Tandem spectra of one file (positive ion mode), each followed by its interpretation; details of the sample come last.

Spectrum(SpectrumId="S1", SelectedIonMz=774.5616, peaks={184.073: (25, "C5H15NO4P+"), 437.315: 2, 756.551: (57, "C42H79NO8P+ loss of H2O"), 774.561: (100, "C42H81NO9P+ (precursor)")})
Call: A weak lead: PC 34:2;O, C42H80NO9P, [M+H]+. This scan alone may not settle the call. Estimated probability 0.70. Observed at 271 s.

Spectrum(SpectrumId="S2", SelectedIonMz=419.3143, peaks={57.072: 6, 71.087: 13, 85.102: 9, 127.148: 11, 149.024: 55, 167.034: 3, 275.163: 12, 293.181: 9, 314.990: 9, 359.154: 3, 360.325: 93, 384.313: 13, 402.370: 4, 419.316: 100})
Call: The ion is C26H43O4+. This scan alone may not settle the call. Observed at 274 s.

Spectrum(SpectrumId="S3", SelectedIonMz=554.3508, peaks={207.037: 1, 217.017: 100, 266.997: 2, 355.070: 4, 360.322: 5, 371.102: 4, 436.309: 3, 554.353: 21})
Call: Tentative formulas, best first: C30H52NO6S+ (74% of fragment height). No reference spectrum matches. Observed at 278 s.

Spectrum(SpectrumId="S4", SelectedIonMz=565.2470, peaks={205.041: 2, 215.144: 3, 223.051: (18, "C11H12O3P+"), 241.063: 3, 271.206: (6, "C19H27O+"), 279.114: (11, "C15H20O3P+"), 297.127: 2, 335.177: 8, 397.063: 5, 413.327: 3, 431.333: 3, 453.125: (19, "C21H27O7P2+"), 509.185: (74, "C25H35O7P2+ loss of C4H8"), 565.249: (100, "C29H43O7P2+ (precursor)")})
Call: Tentative composition C29H43O7P2+. Estimated probability 0.58. Observed at 289 s.

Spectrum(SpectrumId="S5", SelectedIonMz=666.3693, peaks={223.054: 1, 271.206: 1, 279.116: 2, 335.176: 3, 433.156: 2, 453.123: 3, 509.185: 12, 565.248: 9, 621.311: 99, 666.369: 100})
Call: Mass differences fit C2H7N to 621.311. Tentative formulas, best first: C31H56NO14+ (93% of fragment height). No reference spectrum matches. Observed at 290 s.

Spectrum(SpectrumId="S6", SelectedIonMz=638.3376, peaks={215.143: 1, 223.052: 4, 271.206: 3, 279.115: (4, "C15H20O3P+"), 335.178: (6, "C19H28O3P+"), 397.061: 1, 453.123: (7, "C21H27O7P2+"), 509.186: (27, "C25H35O7P2+"), 565.249: (24, "C29H43O7P2+ loss of C4H11N"), 621.310: (100, "C33H51O7P2+ loss of NH3"), 638.337: (15, "C33H54NO7P2+ (precursor)")})
Call: Tentative composition C33H54NO7P2+. Estimated probability 0.59. Observed at 299 s.
Structure candidates for C33H50O7P2 [M+NH4]+, most likely first: CC(C)(C)c1ccc(OP2OCC3(CO2)COP(=O)(Oc2ccc(C(C)(C)C)cc2C(C)(C)C)OC3)c(C(C)(C)C)c1: 0.39; not listed: 0.61

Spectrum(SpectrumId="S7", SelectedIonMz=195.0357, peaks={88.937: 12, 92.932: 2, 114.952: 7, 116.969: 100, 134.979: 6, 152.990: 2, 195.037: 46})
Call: Reads as inorganic or metal-containing ion. Estimated probability 0.80. Observed at 303 s.

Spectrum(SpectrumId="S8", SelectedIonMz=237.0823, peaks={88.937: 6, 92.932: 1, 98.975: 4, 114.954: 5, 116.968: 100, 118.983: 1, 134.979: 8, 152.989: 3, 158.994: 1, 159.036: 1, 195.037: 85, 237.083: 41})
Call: Probably not a sample metabolite as such: calcium adduct ion, CaC8H21O3S+. Estimated probability 0.93. Observed at 303 s.

Spectrum(SpectrumId="S9", SelectedIonMz=419.3141, peaks={57.073: 11, 71.088: 23, 85.102: (14, "C6H13+"), 127.148: (19, "C9H19+"), 149.023: (100, "C8H5O3+"), 153.054: (5, "C8H9O3+"), 167.034: (4, "C8H7O4+"), 236.894: 2, 275.166: (32, "C17H23O3+"), 293.177: (9, "C17H25O4+"), 314.978: 4, 419.317: (100, "C26H43O4+ (precursor)")})
Call: Tentatively Diisononyl phthalate, CC(C)CCCCCCOC(=O)c1ccccc1C(=O)OCCCCCCC(C)C or a related isomer (C26H42O4, [M+H]+). Likely class: Benzene and substituted derivatives. Estimated probability 0.60. Observed at 303 s.
Structure candidates for C26H42O4 [M+H]+, most likely first: Diisononyl phthalate, CC(C)CCCCCCOC(=O)c1ccccc1C(=O)OCCCCCCC(C)C: 0.60; Bis(3,5,5-trimethylhexyl) phthalate, CC(CCOC(=O)c1ccccc1C(=O)OCCC(C)CC(C)(C)C)CC(C)(C)C: 0.08; not listed: 0.32

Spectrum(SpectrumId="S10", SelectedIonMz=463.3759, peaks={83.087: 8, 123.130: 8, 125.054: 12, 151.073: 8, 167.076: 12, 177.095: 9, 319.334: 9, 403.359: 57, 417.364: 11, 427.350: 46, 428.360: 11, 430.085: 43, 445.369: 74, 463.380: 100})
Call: Tentative composition C29H51O4+. This scan alone may not settle the call. Observed at 303 s.

Spectrum(SpectrumId="S11", SelectedIonMz=480.4033, peaks={139.073: 7, 174.147: 4, 177.093: 3, 193.087: 3, 289.292: 6, 307.303: 9, 399.363: 3, 403.354: 4, 409.342: 3, 417.372: (5, "C28H49O2+ loss of CH5NO2"), 427.357: (6, "C29H47O2+ loss of 2 H2O + NH3"), 445.367: (100, "C29H49O3+ loss of H2O + NH3"), 463.378: (21, "C29H51O4+ loss of NH3"), 480.404: (67, "C29H54NO4+ (precursor)")})
Call: C29H54NO4+; most likely C29H50O4 as [M+NH4]+. No structure assigned. Estimated probability 0.81. Observed at 309 s.
Structure candidates for C29H50O4 [M+NH4]+, most likely first: Alpha-Tocospiro A, CC(=O)C1(O)C(C)=C(C)C(=O)C12CCC(C)(CCCC(C)CCCC(C)CCCC(C)C)O2: 0.19; CC1=C(C)C(=O)C2(CCC(C)(O)CCCC(C)CCCC(C)CCCC(C)C)OC2(C)C1=O: 0.12; CC(=O)C12OC(C)(CCCC(C)CCCC(C)CCCC(C)C)CCC1(O)C(=O)C(C)=C2C: 0.07; not listed: 0.62

Spectrum(SpectrumId="S12", SelectedIonMz=900.5563, peaks={313.278: 1, 623.502: 100, 883.534: (14, "C47H80O13P+ loss of NH3"), 900.557: (20, "C47H83NO13P+ (precursor)")})
Call: C47H83NO13P+; most likely C47H79O13P as [M+NH4]+. No structure assigned. Likely class: Glycerophospholipids. Estimated probability 0.90. Observed at 310 s.

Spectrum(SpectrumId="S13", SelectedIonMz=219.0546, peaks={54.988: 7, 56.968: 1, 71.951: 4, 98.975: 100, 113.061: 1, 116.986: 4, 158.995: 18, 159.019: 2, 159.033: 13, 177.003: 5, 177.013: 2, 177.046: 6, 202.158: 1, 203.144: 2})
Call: Reads as metal adduct ion. Estimated probability 0.60. Observed at 313 s.

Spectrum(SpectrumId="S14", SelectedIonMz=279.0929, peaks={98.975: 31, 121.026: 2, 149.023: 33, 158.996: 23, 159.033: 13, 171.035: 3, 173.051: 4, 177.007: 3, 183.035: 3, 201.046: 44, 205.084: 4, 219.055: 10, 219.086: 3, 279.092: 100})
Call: [M+H]+ of C18H15OP: Triphenylphosphine oxide, O=P(c1ccccc1)(c1ccccc1)c1ccccc1, or an isomer much like it. Observed at 313 s.

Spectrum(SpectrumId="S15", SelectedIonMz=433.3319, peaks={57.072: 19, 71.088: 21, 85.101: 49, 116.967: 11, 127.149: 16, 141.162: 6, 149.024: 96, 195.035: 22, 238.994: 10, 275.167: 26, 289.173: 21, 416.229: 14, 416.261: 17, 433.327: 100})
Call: Low-mass fragments fit 127.149 C9H19+, 85.101 C6H13+. No formula scored well. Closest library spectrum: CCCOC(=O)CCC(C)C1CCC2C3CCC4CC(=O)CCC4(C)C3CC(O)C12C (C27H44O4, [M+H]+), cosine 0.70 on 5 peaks; too weak to name it. Observed at 314 s.

Spectrum(SpectrumId="S16", SelectedIonMz=834.5931, peaks={236.237: (11, "C16H30N+"), 264.268: (10, "C18H34N+"), 462.470: (4, "C31H60NO+"), 474.468: (14, "C32H60NO+"), 476.478: 4, 492.478: (80, "C32H62NO2+"), 510.476: 12, 510.494: 6, 654.529: (5, "C38H72NO7+"), 774.518: (15, "C41H74O13+•"), 774.563: 3, 776.518: (7, "C40H74NO13+ loss of C4H10"), 816.581: (100, "C44H82NO12+ loss of H2O"), 834.593: (96, "C44H84NO13+ (precursor)")})
Call: A weak lead: Hex2Cer 32:1;O2, C44H83NO13, [M+H]+. Estimated probability 0.57. Observed at 317 s.

Spectrum(SpectrumId="S17", SelectedIonMz=429.3694, peaks={59.063: 3, 116.967: 3, 137.096: (4, "C9H13O+"), 165.091: (100, "C10H13O2+"), 191.103: 2, 195.036: 8, 205.122: (8, "C13H17O2+"), 268.262: 4, 295.187: 2, 353.044: 2, 371.053: 16, 371.329: 3, 383.334: (5, "C27H43O+ loss of C2H6O"), 429.373: (60, "C29H49O2+ (precursor)")})
Call: The ion is C29H49O2+. This scan alone may not settle the call. Estimated probability 0.93. Observed at 320 s.

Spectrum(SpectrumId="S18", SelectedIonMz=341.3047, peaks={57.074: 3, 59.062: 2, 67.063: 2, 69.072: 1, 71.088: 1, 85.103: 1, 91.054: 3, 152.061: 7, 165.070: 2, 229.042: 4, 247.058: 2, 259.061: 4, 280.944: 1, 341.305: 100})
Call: The ion is C21H41O3+. This scan alone may not settle the call. Observed at 324 s.

Spectrum(SpectrumId="S19", SelectedIonMz=723.5398, peaks={146.981: 1, 500.479: 1, 518.493: 1, 540.475: (23, "C34H63NNaO2+"), 664.468: (31, "C36H68NNaO6P+ loss of C3H9N"), 721.213: 1, 723.541: (100, "C39H77N2NaO6P+ (precursor)")})
Call: A weak lead: SM 34:2;O2, C39H77N2O6P, [M+Na]+. Estimated probability 0.55. Observed at 325 s.

Spectrum(SpectrumId="S20", SelectedIonMz=860.6071, peaks={262.253: (19, "C18H32N+"), 500.483: (11, "C34H62NO+"), 518.492: (76, "C34H64NO2+"), 536.505: (12, "C34H66NO3+"), 540.476: 3, 624.499: 3, 680.550: (6, "C40H74NO7+"), 723.539: (3, "C42H75O9+"), 800.531: (9, "C43H76O13+•"), 802.509: 3, 802.538: 3, 802.602: 3, 842.599: (80, "C46H84NO12+ loss of H2O"), 860.609: (100, "C46H86NO13+ (precursor)")})
Call: A weak lead: Hex2Cer 34:2;O2, C46H85NO13, [M+H]+. Estimated probability 0.81. Observed at 326 s.

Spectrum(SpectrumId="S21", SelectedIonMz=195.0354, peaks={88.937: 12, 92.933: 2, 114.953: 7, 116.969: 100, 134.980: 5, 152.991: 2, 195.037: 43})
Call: Reads as inorganic or metal-containing ion. Estimated probability 0.80. Observed at 326 s.

Spectrum(SpectrumId="S22", SelectedIonMz=670.4656, peaks={119.086: (24, "C9H11+"), 385.296: 4, 519.370: (5, "C31H51O6+"), 533.357: 3, 653.442: (100, "C40H61O7+ loss of NH3"), 670.469: (39, "C40H64NO7+ (precursor)")})
Call: C40H64NO7+; most likely C40H60O7 as [M+NH4]+. No structure assigned. Estimated probability 0.79. Observed at 330 s.
Structure candidates for C40H60O7 [M+NH4]+, most likely first: CCCCCCCCCCCCCCCCCC(=O)OCC(O)C1OC(c2ccc(C)cc2)OC2COC(c3ccc(C)cc3)OC21: 0.30; CCCCCCCCCCCCCCCCCC(=O)OCC(O)C1OC(c2ccc(C)c(C)c2)OC2COC(c3ccccc3)OC21 (in silico): 0.03; CCCCCCCCCCCCCCCC(=O)OCC(O)C1OC(c2ccc(CC)cc2)OC2COC(c3ccc(CC)cc3)OC21 (in silico): 0.03; not listed: 0.64

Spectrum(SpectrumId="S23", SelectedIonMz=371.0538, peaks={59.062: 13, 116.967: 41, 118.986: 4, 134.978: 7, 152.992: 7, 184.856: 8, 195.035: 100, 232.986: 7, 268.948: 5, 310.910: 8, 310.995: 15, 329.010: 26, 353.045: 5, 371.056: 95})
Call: Reads as metal adduct ion. Estimated probability 0.78. Observed at 336 s.

Spectrum(SpectrumId="S24", SelectedIonMz=415.3781, peaks={57.073: 2, 71.087: 2, 95.087: 4, 97.101: (5, "C7H13+"), 109.101: 3, 221.092: 3, 303.083: 3, 305.320: (8, "C22H41+"), 323.332: (16, "C22H43O+ loss of C3H8O3"), 341.341: (7, "C22H45O2+ loss of C3H6O2"), 364.257: 7, 364.760: 7, 397.369: (100, "C25H49O3+ loss of H2O"), 415.379: (28, "C25H51O4+ (precursor)")})
Call: A weak lead: MG 22:0, C25H50O4, [M+H]+. Estimated probability 0.63. Observed at 337 s.

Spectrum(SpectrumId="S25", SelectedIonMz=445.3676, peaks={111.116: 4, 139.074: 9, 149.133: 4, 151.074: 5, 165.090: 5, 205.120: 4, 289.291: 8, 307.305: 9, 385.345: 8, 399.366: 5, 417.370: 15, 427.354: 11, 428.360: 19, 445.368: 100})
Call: The ion is C29H49O3+. This scan alone may not settle the call. Observed at 337 s.

Spectrum(SpectrumId="S26", SelectedIonMz=915.7375, peaks={237.080: 2, 467.838: 2, 469.332: 100, 469.363: (98, "C29H50NaO3+"), 708.528: 7, 721.568: 4})
Call: Tentative composition C58H100NaO6+. This ion alone may not settle the call. Estimated probability 0.82. Observed at 338 s.

Spectrum(SpectrumId="S27", SelectedIonMz=432.4046, peaks={57.073: 2, 71.087: 2, 95.085: 2, 99.119: 2, 109.101: 2, 195.035: 2, 237.085: 2, 238.086: 3, 305.322: 3, 323.330: (16, "C22H43O+"), 341.340: (6, "C22H45O2+ loss of C3H9NO2"), 397.368: (100, "C25H49O3+ loss of H2O + NH3"), 415.259: 3, 415.379: (46, "C25H51O4+ loss of NH3")})
Call: A weak lead: MG 22:0, C25H50O4, [M+NH4]+. Estimated probability 0.66. Observed at 339 s.

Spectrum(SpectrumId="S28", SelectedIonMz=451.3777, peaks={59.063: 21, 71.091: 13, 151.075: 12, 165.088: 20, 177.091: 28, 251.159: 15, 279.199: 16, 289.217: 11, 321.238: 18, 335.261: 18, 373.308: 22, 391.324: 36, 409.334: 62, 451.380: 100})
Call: Tentative composition C28H51O4+. This scan alone may not settle the call. Observed at 339 s.

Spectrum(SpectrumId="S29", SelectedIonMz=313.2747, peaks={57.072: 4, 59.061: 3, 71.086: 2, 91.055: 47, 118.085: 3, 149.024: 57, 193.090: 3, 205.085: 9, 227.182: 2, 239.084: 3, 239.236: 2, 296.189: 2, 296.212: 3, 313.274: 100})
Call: Low-mass fragments fit 91.055 C7H7+, 59.061 C2H7N2+. Commonly read as 91.055 (benzyl or tropylium), though other structures fit. No formula scored well. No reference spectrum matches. Observed at 342 s.

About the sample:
Sample origin: Homo sapiens
Method: positive mode QTOF
Clinical group: healthy control
Material: fasted plasma
Project: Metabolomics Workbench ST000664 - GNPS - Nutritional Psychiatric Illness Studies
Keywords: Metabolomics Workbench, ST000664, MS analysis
